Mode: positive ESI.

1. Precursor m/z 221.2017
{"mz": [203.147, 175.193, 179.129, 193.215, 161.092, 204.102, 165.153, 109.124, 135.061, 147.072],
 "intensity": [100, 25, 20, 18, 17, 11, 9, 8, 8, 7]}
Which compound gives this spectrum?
No confident formula. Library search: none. Retention 9.4 min.

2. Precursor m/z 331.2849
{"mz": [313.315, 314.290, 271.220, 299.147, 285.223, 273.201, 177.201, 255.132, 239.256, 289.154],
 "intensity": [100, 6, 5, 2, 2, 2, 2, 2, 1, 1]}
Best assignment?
Best ion formula, uncertain: C19H39O4+. This ion alone may not settle the call. Some main peaks are unassigned, so the spectrum may be mixed. Retention 9.6 min.

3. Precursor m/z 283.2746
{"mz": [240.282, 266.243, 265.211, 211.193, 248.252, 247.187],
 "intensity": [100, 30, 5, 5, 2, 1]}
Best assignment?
Best ion formula, uncertain: C17H35N2O+. A better scan would help confirm this. Some main peaks are unassigned, so the spectrum may be mixed. Retention 9.7 min.

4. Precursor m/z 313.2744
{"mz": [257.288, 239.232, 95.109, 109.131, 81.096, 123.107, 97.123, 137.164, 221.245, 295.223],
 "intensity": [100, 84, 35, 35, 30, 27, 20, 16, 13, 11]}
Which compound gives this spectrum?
Best ion formula, uncertain: C19H37O3+. A better scan would help confirm this. Retention 9.5 min.

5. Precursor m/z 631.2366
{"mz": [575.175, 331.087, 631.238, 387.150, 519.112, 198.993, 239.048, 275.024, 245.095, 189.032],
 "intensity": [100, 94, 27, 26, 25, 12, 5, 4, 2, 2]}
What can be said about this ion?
Precursor loses C4H8 to 575.175. Ranked ion formulas (unconfirmed): C36H41O6P2+ 0.12. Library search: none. Retention 9.3 min.

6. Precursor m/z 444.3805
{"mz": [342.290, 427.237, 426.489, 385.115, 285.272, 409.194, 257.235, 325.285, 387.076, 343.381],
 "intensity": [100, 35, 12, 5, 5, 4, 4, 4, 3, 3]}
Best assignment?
Best ion formula, uncertain: C24H50N3O4+. A better scan would help confirm this. Estimated probability 0.69. Retention 9.7 min.

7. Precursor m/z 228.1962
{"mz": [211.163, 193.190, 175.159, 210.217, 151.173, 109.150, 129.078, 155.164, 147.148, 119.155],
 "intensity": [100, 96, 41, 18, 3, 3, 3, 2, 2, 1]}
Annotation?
Best ion formula, uncertain: C13H26NO2+. Some main peaks are unassigned, so the spectrum may be mixed. Retention 9.7 min.

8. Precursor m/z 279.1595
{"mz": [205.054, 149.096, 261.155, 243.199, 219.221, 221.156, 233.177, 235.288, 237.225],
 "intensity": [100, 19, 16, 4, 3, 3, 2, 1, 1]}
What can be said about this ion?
Best ion formula, uncertain: C16H23O4+. Some main peaks are unassigned, so the spectrum may be mixed. Retention 9.5 min.

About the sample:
Source: Homo sapiens
MS platform: LTQ Velos ETD
Method: LC-MS/MS lipidomics, positive mode
Clinical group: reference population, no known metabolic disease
Material: cerebrospinal fluid
Title: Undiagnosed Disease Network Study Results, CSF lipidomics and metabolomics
